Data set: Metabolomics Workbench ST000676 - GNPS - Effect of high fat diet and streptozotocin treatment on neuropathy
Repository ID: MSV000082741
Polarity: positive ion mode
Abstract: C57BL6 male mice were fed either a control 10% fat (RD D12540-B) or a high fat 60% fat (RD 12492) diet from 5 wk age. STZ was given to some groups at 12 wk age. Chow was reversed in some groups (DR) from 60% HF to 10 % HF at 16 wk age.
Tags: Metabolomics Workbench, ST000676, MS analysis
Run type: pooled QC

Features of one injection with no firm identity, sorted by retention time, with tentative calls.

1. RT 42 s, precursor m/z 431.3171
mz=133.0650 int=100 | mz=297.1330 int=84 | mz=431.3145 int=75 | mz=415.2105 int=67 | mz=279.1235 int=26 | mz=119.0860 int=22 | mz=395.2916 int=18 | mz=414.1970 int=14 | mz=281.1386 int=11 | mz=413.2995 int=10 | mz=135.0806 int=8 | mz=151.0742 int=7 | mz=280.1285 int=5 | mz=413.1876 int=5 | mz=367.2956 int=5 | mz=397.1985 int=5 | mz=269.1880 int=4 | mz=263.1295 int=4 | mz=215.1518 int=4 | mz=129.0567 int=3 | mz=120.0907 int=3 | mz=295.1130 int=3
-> Tentative composition C27H43O4+. The call may need more than this one scan.

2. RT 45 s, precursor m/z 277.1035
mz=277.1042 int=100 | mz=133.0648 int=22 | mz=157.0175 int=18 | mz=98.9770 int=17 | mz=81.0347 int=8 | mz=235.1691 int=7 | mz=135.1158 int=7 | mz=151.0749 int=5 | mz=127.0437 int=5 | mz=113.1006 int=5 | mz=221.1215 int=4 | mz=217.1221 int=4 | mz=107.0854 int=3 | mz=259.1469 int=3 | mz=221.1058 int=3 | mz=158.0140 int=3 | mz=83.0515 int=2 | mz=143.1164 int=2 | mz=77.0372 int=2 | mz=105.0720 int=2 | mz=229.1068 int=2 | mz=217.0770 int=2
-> Tentative composition C10H17N2O7+. The call may need more than this one scan.

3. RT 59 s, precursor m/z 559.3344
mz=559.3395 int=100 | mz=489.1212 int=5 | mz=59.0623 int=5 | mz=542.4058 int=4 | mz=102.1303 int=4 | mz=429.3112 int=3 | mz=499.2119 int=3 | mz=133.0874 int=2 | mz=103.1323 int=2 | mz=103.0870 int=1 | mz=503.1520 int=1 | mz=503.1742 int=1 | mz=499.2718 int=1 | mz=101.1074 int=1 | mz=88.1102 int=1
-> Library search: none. Formula: undetermined. By mass alone: 103.0870 C4H11N2O+, 101.1074 C5H13N2+.

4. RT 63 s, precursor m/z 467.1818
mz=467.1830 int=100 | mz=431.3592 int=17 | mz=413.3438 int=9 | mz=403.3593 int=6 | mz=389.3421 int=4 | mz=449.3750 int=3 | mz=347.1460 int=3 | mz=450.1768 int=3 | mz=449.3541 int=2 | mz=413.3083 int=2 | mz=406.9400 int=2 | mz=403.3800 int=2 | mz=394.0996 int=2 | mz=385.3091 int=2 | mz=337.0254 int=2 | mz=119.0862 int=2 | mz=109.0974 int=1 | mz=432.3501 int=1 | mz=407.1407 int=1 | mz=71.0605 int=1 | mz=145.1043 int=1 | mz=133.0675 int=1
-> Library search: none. Formula: undetermined. By mass alone: 119.0862 C9H11+, 71.0605 C3H7N2+.

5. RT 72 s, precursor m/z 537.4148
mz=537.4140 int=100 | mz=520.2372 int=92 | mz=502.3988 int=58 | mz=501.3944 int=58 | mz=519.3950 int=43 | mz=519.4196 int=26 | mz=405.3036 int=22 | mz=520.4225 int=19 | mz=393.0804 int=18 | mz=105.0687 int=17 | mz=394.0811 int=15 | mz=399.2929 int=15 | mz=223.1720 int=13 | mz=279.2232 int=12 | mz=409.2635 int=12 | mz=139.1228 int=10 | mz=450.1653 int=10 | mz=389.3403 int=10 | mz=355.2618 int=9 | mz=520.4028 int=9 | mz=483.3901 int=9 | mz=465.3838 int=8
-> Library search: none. Formula: undetermined. Precursor loses 2 H2O to 501.3944. By mass alone: 139.1228 C8H15N2+.

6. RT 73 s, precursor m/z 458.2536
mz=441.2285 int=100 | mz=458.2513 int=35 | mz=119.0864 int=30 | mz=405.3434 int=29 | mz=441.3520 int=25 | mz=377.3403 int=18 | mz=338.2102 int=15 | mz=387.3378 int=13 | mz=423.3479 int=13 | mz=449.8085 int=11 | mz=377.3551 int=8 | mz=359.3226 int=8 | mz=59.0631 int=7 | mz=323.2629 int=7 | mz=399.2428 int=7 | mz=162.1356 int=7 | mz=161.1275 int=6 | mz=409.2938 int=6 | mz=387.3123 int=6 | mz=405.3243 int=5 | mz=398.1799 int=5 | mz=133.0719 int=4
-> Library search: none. Formula candidates: C26H36NO6+ (34% of fragment height). Precursor loses NH3 to 441.2285. By mass alone: 119.0864 C9H11+.

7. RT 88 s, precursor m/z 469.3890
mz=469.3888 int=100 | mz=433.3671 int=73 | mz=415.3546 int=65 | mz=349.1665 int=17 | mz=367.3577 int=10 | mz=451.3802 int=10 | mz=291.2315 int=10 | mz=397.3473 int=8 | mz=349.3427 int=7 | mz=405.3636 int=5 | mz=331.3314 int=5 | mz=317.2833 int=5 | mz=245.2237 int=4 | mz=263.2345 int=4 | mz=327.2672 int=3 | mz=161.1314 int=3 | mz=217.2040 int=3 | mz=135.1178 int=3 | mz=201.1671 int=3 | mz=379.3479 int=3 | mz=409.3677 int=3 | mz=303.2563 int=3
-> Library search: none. Formula: undetermined. Precursor loses H2O to 451.3802, 2 H2O to 433.3671.

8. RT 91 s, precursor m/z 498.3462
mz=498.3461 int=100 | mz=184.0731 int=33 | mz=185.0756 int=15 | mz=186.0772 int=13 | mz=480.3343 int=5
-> Tentative composition C24H51NO7P+. What was isolated is the M+2 isotope of that ion. Estimated probability 0.77.

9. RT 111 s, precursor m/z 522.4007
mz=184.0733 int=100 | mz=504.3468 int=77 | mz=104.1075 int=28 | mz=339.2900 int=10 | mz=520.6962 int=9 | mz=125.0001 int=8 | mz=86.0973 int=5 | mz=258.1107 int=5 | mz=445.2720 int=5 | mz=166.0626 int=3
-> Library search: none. Formula: undetermined. By mass alone: 104.1075 C5H14NO+, 86.0973 C5H12N+. Commonly read as 104.1075 (choline), though other structures fit.

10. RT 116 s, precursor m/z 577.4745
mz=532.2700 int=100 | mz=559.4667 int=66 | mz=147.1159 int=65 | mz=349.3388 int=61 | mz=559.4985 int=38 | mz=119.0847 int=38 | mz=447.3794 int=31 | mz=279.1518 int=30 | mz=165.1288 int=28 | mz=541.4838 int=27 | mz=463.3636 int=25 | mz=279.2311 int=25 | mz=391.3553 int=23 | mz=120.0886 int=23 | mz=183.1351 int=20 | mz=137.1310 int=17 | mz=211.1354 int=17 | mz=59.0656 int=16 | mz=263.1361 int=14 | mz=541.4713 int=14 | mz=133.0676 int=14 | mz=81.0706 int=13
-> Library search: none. Formula: undetermined. By mass alone: 119.0847 C9H11+, 81.0706 C6H9+.

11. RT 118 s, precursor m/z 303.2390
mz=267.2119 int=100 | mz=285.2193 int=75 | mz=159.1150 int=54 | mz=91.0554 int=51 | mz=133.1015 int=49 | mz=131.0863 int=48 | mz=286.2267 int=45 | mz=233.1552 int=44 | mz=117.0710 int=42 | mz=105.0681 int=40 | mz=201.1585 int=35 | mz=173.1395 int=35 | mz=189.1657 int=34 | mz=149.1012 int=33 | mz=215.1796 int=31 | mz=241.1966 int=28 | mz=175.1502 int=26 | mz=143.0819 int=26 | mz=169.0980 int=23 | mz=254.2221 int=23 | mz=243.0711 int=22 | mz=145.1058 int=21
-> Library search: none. Formula: undetermined. By mass alone: 173.1395 C7H17N4O+.

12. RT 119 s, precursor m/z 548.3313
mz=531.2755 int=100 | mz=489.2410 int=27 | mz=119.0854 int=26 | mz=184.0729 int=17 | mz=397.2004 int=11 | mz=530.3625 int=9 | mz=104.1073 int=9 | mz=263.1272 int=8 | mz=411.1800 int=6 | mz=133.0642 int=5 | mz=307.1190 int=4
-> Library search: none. Formula: undetermined. By mass alone: 119.0854 C9H11+, 104.1073 C5H14NO+.

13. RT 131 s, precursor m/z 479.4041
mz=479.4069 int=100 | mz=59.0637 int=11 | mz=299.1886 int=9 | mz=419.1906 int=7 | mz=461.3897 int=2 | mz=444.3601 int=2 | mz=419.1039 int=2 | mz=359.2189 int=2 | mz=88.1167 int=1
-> Tentative composition C25H55N2O6+. This ion alone may not settle the call.

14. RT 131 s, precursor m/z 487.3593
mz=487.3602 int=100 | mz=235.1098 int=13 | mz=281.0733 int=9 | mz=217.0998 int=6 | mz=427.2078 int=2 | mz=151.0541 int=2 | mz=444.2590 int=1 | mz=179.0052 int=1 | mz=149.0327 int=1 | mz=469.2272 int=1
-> Tentative composition C25H52NaO7+. This ion alone may not settle the call.

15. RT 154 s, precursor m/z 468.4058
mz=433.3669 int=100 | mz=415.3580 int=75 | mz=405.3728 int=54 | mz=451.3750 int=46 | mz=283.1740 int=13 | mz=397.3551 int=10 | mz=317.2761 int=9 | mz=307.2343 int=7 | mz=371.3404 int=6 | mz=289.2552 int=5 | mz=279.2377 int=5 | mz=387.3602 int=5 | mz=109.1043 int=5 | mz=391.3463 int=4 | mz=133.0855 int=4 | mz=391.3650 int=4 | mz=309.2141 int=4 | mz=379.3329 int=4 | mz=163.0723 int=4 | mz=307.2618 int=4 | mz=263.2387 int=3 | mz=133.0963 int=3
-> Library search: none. Formula candidates: C28H54NO4+ (57% of fragment height). If right, neutral C28H53NO4, [M+H]+. If C28H54NO4+: fragment formulas: 433.3669 C28H49O3+, 415.3580 C28H47O2+, 405.3728 C27H49O2+, 387.3602 C27H47O+. Precursor loses H2O + NH3 to 433.3669.

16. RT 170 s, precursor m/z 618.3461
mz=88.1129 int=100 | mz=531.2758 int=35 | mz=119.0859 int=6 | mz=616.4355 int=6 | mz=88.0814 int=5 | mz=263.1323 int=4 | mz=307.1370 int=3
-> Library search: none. Formula: undetermined. By mass alone: 119.0859 C9H11+, 88.1129 C5H14N+.

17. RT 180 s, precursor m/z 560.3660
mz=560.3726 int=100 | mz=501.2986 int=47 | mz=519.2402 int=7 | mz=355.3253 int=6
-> Tentative composition C27H56NNaO7P+. A better scan would help confirm this. Estimated probability 0.70.
Fragment ions: 355.3253 = C25H41N+• | 501.2986 = C24H47NaO7P+ (loss of C3H9N) | 560.3726 = C27H56NNaO7P+ (precursor)

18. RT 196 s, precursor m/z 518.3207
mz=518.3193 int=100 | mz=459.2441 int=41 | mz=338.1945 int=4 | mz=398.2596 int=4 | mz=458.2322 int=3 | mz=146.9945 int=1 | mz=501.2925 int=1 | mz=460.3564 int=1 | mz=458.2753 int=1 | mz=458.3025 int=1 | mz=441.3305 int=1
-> Ion formula C24H50NNaO7P+; adduct and structure open.

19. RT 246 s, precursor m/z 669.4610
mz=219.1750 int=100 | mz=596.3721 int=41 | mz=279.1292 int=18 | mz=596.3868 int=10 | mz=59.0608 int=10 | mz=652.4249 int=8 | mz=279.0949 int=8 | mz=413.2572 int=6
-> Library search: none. Formula candidates: C36H66N2O7P+ (100% of fragment height). By mass alone: 59.0608 C2H7N2+.

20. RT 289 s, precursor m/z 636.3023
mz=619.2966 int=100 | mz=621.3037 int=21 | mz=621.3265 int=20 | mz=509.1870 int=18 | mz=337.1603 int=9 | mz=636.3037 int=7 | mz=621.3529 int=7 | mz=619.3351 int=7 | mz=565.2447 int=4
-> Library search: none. Formula candidates: C32H46NO12+ (59% of fragment height).

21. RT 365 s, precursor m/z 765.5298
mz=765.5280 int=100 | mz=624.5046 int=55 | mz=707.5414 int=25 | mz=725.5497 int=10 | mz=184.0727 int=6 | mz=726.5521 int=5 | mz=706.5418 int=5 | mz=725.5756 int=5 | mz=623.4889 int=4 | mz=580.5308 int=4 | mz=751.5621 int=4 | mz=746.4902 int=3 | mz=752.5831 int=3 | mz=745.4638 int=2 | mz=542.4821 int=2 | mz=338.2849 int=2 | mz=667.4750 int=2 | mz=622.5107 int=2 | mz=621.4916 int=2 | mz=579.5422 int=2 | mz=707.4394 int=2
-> Tentative composition C43H75NO8P+. What was isolated is the M+1 isotope of that ion. Estimated probability 0.69.

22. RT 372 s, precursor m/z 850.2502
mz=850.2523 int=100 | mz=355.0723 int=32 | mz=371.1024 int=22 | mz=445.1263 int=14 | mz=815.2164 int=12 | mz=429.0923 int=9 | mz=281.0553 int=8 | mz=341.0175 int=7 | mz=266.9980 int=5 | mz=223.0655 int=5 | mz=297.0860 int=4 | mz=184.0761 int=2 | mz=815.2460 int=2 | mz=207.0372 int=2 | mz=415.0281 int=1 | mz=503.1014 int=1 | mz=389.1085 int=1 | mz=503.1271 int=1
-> Likely siloxane background ion. Estimated probability 0.95.
